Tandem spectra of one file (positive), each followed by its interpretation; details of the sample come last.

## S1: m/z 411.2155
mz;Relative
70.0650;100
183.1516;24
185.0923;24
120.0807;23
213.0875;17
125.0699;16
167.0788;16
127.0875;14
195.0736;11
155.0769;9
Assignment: By mass alone: 127.0875 C6H11N2O+, 120.0807 C8H10N+, 70.0650 C4H8N+. Possible markers: 120.0807 (phenylalanine immonium), 70.0650 (proline immonium). RT 5.2 min.

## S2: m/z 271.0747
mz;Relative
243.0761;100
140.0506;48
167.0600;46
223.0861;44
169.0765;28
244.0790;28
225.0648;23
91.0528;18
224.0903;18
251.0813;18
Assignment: Tentative composition C14H11N2O4+. This scan alone may not settle the call. RT 5.1 min.

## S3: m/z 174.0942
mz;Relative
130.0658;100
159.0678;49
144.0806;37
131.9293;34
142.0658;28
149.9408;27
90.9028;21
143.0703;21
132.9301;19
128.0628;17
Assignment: Ion C11H12NO+, likely [M+H]+ of C11H11NO; structure open. This scan alone may not settle the call. RT 5.2 min.
Peak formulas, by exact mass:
159.0678 C10H9NO+•
144.0806 C10H10N+ (loss of CH2O)
142.0658 C10H8N+ (loss of CH4O)
130.0658 C9H8N+ (loss of C2H4O)
128.0628 C10H8+•
Candidates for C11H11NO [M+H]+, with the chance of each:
4-Amino-2-methyl-1-naphthol, Cc1cc(N)c2ccccc2c1O, p=0.12
other, p=0.88

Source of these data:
MS platform: Xevo G2 Q-Tof
Sample: run type: medium control
Study: Stachybotrys at
